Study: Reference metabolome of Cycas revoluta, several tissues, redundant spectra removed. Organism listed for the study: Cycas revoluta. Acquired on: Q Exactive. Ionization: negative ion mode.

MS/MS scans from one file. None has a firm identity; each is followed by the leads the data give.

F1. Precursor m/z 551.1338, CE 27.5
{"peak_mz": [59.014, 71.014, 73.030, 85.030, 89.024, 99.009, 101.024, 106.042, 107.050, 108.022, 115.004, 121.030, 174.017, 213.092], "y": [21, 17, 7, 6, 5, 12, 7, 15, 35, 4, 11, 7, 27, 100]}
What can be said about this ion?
Tentative formulas, best first: C32H23O9- (95% of fragment height); C24H27N2O11S- (100% of fragment height). If right, neutral C32H24O9, [M-H]-. If C32H23O9-: assigned ions: 213.092 C14H13O2-, 121.030 C7H5O2-, 115.004 C4H3O4-, 107.050 C7H7O-, 101.024 C4H5O3-, 99.009 C4H3O3-, 89.024 C3H5O3-, 85.030 C4H5O2-, 73.030 C3H5O2-, 71.014 C3H3O2-, 59.014 C2H3O2-.

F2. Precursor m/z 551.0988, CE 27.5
{"peak_mz": [63.024, 65.003, 107.014, 151.004, 158.037, 173.061, 221.061, 223.040, 305.046, 307.062, 331.062, 333.041, 375.051, 551.099], "y": [3, 3, 5, 5, 4, 6, 3, 3, 7, 15, 34, 7, 100, 64], "annotation": ["", "", "", "", "", "C11H9O2-", "", "", "", "C18H11O5-", "C20H11O5-", "", "C21H11O7-", "C31H19O10- precursor"]}
Annotation?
Tentatively Podocarpusflavone A, COc1ccc(-c2cc(=O)c3c(O)cc(O)c(-c4cc(-c5cc(=O)c6c(O)cc(O)cc6o5)ccc4O)c3o2)cc1 or a related isomer (C31H20O10, [M-H]-). Class: Flavonoids. Confidence 0.52.
Ranked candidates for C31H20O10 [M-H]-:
  0.40 Podocarpusflavone A, COc1ccc(-c2cc(=O)c3c(O)cc(O)c(-c4cc(-c5cc(=O)c6c(O)cc(O)cc6o5)ccc4O)c3o2)cc1
  0.60 something else

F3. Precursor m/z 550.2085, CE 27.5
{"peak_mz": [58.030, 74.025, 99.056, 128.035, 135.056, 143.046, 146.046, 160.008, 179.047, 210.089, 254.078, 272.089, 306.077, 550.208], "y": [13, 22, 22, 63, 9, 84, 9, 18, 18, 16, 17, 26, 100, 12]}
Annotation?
Fragments with one fitting formula: 146.046 C5H8NO4-, 143.046 C5H7N2O3-, 128.035 C5H6NO3-, 99.056 C4H7N2O-, 74.025 C2H4NO2-, 58.030 C2H4NO-. Commonly read as 74.025 (glycinate), though other structures fit.

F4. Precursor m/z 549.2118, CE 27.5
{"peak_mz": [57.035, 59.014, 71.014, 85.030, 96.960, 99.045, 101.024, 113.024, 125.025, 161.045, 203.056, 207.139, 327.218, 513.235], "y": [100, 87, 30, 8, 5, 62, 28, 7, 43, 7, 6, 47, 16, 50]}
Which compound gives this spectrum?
Losses from the precursor: HCl to 513.235. Fragments with one fitting formula: 125.025 C6H5O3-, 113.024 C5H5O3-, 101.024 C4H5O3-, 99.045 C5H7O2-, 85.030 C4H5O2-, 71.014 C3H3O2-, 59.014 C2H3O2-, 57.035 C3H5O-.

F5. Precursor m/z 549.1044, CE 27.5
{"peak_mz": [61.988, 77.040, 121.030, 165.019, 181.066, 197.061, 207.045, 225.056, 257.098, 313.072, 417.100, 505.113, 549.105], "y": [1, 2, 100, 31, 3, 3, 1, 1, 1, 1, 1, 1, 21], "annotation": ["", "", "C7H5O2-", "C8H5O4-", "", "", "", "", "", "", "", "", "C28H21O12- precursor"]}
Which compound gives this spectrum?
Tentatively O=C(O)c1ccc(C(=O)OCCOC(=O)c2ccc(C(=O)OCCOC(=O)c3ccc(C(=O)O)cc3)cc2)cc1 or a related isomer (C28H22O12, [M-H]-). Confidence 0.50.
Ranked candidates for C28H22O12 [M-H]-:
  0.38 O=C(O)c1ccc(C(=O)OCCOC(=O)c2ccc(C(=O)OCCOC(=O)c3ccc(C(=O)O)cc3)cc2)cc1
  0.62 something else

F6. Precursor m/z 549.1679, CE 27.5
{"peak_mz": [59.014, 71.014, 72.993, 73.029, 85.029, 87.009, 99.009, 101.024, 111.009, 117.019, 129.019, 135.030, 189.041, 207.051], "y": [1, 3, 4, 2, 5, 5, 6, 4, 2, 2, 9, 2, 2, 100], "annotation": ["", "", "", "", "C4H5O2-", "C3H3O3-", "C4H3O3-", "C4H5O3-", "", "", "C5H5O4-", "", "", "C7H11O7-"]}
What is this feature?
Best ion formula, uncertain: C19H33O18-. Confidence 0.58.

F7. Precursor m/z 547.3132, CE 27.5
{"peak_mz": [59.014, 71.014, 89.024, 101.024, 113.024, 161.046, 233.190, 235.082, 251.202, 252.205, 253.093], "y": [20, 3, 3, 3, 1, 1, 1, 1, 100, 1, 9], "annotation": ["C2H3O2-", "", "", "", "", "", "", "", "C16H27O2-", "", "C9H17O8-"]}
What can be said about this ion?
Best ion formula, uncertain: C27H47O11-. Confidence 0.72.

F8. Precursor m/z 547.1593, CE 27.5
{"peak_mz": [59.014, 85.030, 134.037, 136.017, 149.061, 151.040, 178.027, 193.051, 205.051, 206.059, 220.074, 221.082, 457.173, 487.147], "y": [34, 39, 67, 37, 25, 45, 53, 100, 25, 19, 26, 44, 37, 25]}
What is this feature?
Fragments with one fitting formula: 85.030 C4H5O2-, 59.014 C2H3O2-. Tentative formulas, best first: C23H32O13P- (100% of fragment height).

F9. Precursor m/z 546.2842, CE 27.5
{"peak_mz": [61.988, 78.959, 96.970, 150.980, 152.996, 171.006, 459.252, 546.283], "y": [3, 55, 5, 1, 100, 3, 18, 4], "annotation": ["", "O3P-", "H2O4P-", "", "C3H6O5P-", "", "C23H40O7P- (C3H5NO2 lost)", "C26H45NO9P- precursor"]}
Best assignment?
A weak lead: LPS 20:3, C26H46NO9P, [M-H]-. Confidence 0.83.

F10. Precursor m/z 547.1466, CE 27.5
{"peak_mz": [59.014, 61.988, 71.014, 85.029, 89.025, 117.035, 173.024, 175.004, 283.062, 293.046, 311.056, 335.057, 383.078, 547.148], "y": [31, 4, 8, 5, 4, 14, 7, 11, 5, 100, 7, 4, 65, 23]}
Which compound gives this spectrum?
Tentative formulas, best first: C26H27O13- (94% of fragment height). If right, neutral C26H28O13, [M-H]-. If C26H27O13-: peaks explained: 383.078 C20H15O8-, 311.056 C17H11O6-, 293.046 C17H9O5-, 283.062 C16H11O5-, 117.035 C8H5O-, 89.025 C3H5O3-, 85.029 C4H5O2-, 71.014 C3H3O2-, 59.014 C2H3O2-.

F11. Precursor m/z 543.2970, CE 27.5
{"peak_mz": [59.014, 152.995], "y": [100, 1], "annotation": ["C2H3O2-", ""]}
Annotation?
Best ion formula, uncertain: C31H43O8-. Confidence 0.62.
Ranked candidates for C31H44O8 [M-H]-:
  0.14 Meproscillarin, COC1C(C)OC(OC2C=C3CCC4C(CCC5(C)C(c6ccc(=O)oc6)CCC45O)C3(C)CC2)C(O)C1O
  0.86 something else

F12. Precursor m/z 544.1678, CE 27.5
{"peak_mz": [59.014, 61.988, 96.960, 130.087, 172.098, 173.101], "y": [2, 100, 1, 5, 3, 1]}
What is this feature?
Tentative formulas, best first: C24H34NO9S2- (100% of fragment height).

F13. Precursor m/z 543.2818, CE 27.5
{"peak_mz": [59.014, 83.014, 83.050, 97.066, 109.066, 135.081, 163.077, 163.113, 171.103, 181.087, 197.118, 199.098, 209.119, 227.129], "y": [99, 5, 22, 2, 5, 8, 5, 7, 5, 76, 2, 6, 100, 11], "annotation": ["C2H3O2-", "C4H3O2-", "C5H7O-", "", "C7H9O-", "C9H11O-", "C10H11O2-", "C11H15O-", "C9H15O3-", "C10H13O3-", "", "C10H15O4-", "C12H17O3-", "C12H19O4-"]}
What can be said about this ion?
Best ion formula, uncertain: C27H43O11-. Confidence 0.84.

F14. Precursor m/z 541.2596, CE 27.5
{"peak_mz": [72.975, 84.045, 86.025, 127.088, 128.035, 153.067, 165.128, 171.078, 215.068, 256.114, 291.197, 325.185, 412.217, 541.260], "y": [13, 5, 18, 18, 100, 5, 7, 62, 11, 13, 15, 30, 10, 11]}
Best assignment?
Fragments with one fitting formula: 171.078 C7H11N2O3-, 165.128 C11H17O-, 128.035 C5H6NO3-, 127.088 C6H11N2O-, 86.025 C3H4NO2-, 84.045 C4H6NO-. Tentative formulas, best first: C26H41N2O8S- (100% of fragment height).

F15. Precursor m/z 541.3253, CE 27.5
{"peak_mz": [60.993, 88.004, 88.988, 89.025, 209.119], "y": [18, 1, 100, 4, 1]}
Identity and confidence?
Tentative formulas, best first: C26H45N4O8- (100% of fragment height).
